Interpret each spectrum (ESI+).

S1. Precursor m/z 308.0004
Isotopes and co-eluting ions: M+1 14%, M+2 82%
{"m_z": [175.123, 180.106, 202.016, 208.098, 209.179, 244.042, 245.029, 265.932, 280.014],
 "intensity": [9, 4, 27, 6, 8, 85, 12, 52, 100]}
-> Likely inorganic or metal-containing ion. A better scan would help confirm this. (p = 0.78). It comes off at 56.7 min. Collision energy 35.

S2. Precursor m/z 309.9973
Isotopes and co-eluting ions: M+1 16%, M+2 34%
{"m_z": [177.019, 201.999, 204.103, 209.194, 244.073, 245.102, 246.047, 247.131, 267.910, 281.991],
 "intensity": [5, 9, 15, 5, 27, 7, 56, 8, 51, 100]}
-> Likely inorganic or metal-containing ion. A better scan would help confirm this. (p = 0.78). It comes off at 56.7 min. Collision energy 35.

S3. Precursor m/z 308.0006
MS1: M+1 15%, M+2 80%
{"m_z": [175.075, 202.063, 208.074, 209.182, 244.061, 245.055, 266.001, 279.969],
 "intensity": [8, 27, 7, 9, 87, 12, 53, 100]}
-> Likely inorganic or metal-containing ion. A better scan would help confirm this. (p = 0.78). It comes off at 56.7 min. Collision energy 35.

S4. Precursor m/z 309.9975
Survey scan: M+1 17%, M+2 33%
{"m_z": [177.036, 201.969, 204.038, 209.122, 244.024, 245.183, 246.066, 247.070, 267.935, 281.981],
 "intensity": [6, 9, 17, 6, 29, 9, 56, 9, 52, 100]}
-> Likely inorganic or metal-containing ion. A better scan would help confirm this. (p = 0.78). It comes off at 56.7 min. Collision energy 35.

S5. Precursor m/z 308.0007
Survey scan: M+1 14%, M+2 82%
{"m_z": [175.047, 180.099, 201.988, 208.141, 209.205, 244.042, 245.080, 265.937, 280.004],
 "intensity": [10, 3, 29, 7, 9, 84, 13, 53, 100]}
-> Likely inorganic or metal-containing ion. A better scan would help confirm this. (p = 0.78). It comes off at 56.8 min. Collision energy 35.

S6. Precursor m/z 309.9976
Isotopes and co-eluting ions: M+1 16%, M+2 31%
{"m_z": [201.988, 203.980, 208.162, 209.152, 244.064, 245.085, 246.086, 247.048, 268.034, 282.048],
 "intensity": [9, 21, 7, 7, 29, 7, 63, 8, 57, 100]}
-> Likely inorganic or metal-containing ion. A better scan would help confirm this. (p = 0.78). It comes off at 56.8 min. Collision energy 35.

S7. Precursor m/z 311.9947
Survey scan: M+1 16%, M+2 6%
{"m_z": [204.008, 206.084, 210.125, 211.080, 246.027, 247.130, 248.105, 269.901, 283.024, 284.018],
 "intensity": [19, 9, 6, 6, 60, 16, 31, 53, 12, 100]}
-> Likely metal adduct ion. A better scan would help confirm this. (p = 0.69). It comes off at 56.8 min. Collision energy 35.

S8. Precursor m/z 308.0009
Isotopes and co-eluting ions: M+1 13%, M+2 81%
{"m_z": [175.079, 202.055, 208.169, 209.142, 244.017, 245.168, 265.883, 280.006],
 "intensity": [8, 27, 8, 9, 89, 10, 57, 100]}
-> Likely inorganic or metal-containing ion. A better scan would help confirm this. (p = 0.78). It comes off at 56.8 min. Collision energy 35.

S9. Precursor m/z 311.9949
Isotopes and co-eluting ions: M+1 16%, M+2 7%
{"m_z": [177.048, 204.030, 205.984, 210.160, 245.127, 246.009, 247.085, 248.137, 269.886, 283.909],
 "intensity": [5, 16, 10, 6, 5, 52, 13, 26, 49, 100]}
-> Likely metal adduct ion. A better scan would help confirm this. (p = 0.69). It comes off at 56.8 min. Collision energy 35.

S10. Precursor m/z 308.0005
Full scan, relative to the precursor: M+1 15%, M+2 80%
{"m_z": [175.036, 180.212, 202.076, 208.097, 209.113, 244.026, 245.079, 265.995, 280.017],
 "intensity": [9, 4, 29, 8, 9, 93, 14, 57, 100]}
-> Likely inorganic or metal-containing ion. A better scan would help confirm this. (p = 0.78). It comes off at 56.8 min. Collision energy 35.

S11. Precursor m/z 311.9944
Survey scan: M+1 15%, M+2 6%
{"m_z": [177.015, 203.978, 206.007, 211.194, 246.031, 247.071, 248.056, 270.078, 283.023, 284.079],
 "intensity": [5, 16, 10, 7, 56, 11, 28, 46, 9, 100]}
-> Likely metal adduct ion. A better scan would help confirm this. (p = 0.69). It comes off at 56.8 min. Collision energy 35.

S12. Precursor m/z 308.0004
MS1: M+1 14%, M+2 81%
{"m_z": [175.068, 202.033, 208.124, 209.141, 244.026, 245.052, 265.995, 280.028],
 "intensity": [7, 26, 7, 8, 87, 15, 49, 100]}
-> Likely inorganic or metal-containing ion. A better scan would help confirm this. (p = 0.78). It comes off at 56.8 min. Collision energy 35.

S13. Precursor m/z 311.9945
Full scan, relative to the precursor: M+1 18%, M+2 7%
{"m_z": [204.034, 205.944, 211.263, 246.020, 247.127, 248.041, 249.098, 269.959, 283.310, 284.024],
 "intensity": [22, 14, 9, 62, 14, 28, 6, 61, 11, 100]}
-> Likely metal adduct ion. (p = 0.70). It comes off at 56.8 min. Collision energy 35.

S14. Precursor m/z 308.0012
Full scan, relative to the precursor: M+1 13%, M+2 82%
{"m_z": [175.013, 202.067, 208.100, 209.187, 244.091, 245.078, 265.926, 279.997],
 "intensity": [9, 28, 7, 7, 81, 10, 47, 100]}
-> Likely inorganic or metal-containing ion. A better scan would help confirm this. (p = 0.78). It comes off at 56.9 min. Collision energy 35.

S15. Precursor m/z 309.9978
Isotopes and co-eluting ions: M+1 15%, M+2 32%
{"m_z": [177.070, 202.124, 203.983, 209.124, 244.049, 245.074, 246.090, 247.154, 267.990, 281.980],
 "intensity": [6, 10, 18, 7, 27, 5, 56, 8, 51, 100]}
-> Likely inorganic or metal-containing ion. A better scan would help confirm this. (p = 0.78). It comes off at 56.9 min. Collision energy 35.

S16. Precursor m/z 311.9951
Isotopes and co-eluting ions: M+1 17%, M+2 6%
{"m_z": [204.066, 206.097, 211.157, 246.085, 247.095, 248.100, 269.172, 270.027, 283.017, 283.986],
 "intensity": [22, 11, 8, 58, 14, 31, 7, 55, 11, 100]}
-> Likely inorganic or metal-containing ion. A better scan would help confirm this. (p = 0.78). It comes off at 56.9 min. Collision energy 35.

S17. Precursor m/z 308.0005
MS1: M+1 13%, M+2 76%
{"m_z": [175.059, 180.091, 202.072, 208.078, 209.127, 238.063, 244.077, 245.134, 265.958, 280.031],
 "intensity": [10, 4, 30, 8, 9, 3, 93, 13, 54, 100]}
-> Likely inorganic or metal-containing ion. A better scan would help confirm this. (p = 0.78). It comes off at 56.9 min. Collision energy 35.

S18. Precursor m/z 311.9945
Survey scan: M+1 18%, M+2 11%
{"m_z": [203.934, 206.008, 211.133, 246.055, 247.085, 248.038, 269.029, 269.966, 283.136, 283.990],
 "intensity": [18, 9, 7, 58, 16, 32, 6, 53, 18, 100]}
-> Likely inorganic or metal-containing ion. A better scan would help confirm this. (p = 0.78). It comes off at 56.9 min. Collision energy 35.

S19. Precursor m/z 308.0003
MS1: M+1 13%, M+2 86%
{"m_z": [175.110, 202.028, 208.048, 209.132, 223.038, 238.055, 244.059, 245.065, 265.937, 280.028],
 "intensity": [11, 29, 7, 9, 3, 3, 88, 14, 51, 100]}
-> Likely inorganic or metal-containing ion. A better scan would help confirm this. (p = 0.78). It comes off at 56.9 min. Collision energy 35.

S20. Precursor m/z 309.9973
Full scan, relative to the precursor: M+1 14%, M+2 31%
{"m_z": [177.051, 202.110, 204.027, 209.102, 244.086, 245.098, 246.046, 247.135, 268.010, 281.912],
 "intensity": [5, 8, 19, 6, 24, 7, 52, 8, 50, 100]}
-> Likely inorganic or metal-containing ion. A better scan would help confirm this. (p = 0.78). It comes off at 56.9 min. Collision energy 35.

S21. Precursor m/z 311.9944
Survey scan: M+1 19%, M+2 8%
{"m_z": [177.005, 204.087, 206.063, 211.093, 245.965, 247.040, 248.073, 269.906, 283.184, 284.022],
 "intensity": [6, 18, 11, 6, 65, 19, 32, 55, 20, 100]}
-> Likely inorganic or metal-containing ion. A better scan would help confirm this. (p = 0.78). It comes off at 56.9 min. Collision energy 35.

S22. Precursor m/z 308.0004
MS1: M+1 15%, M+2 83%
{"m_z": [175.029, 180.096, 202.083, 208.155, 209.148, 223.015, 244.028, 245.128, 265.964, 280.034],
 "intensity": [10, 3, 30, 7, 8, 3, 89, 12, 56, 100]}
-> Likely inorganic or metal-containing ion. A better scan would help confirm this. (p = 0.78). It comes off at 56.9 min. Collision energy 35.

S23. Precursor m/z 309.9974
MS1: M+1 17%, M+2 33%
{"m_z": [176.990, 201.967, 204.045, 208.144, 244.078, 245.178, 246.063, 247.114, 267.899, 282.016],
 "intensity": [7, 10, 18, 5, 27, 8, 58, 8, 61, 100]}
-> Likely inorganic or metal-containing ion. A better scan would help confirm this. (p = 0.78). It comes off at 56.9 min. Collision energy 35.

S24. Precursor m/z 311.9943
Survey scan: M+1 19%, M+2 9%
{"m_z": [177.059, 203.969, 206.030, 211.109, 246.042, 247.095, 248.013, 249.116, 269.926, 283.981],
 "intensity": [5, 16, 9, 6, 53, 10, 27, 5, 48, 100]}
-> Likely inorganic or metal-containing ion. A better scan would help confirm this. (p = 0.78). It comes off at 56.9 min. Collision energy 35.

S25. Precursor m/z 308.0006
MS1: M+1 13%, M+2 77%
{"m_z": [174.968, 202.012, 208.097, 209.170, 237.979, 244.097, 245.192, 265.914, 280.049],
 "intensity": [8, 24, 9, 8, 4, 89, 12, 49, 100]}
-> Likely inorganic or metal-containing ion. A better scan would help confirm this. (p = 0.78). It comes off at 57.0 min. Collision energy 35.

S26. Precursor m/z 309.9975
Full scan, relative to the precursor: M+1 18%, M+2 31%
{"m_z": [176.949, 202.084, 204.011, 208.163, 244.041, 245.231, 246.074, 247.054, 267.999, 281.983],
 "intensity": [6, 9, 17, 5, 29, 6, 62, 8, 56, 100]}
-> Likely inorganic or metal-containing ion. A better scan would help confirm this. (p = 0.78). It comes off at 57.0 min. Collision energy 35.

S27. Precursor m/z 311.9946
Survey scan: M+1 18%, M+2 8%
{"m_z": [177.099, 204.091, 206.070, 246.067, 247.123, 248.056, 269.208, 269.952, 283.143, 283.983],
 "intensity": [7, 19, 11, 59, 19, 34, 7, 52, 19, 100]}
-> Likely inorganic or metal-containing ion. A better scan would help confirm this. (p = 0.78). It comes off at 57.0 min. Collision energy 35.

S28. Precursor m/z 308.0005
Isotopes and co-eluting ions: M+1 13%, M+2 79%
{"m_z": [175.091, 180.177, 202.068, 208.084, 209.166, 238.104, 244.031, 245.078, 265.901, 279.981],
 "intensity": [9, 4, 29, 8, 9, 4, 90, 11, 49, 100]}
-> Likely inorganic or metal-containing ion. A better scan would help confirm this. (p = 0.78). It comes off at 57.0 min. Collision energy 35.

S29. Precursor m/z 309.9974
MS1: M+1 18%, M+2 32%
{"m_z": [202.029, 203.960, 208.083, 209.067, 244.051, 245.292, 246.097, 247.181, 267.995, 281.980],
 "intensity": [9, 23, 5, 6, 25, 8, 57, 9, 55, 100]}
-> Likely inorganic or metal-containing ion. A better scan would help confirm this. (p = 0.78). It comes off at 57.0 min. Collision energy 35.

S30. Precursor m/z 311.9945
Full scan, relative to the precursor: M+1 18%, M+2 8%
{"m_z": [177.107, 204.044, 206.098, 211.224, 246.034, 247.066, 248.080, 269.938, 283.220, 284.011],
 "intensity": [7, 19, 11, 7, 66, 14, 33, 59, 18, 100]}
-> Likely metal adduct ion. A better scan would help confirm this. (p = 0.69). It comes off at 57.0 min. Collision energy 35.

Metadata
Species named by the depositors: Brassica oleracea var. capitata
Acquired on: LTQ-FT (Thermo Fisher Scientific)
Run details: cultivar: Hatukoi; tissue: leaf; organism: Brassica oleracea var. capitata
Study: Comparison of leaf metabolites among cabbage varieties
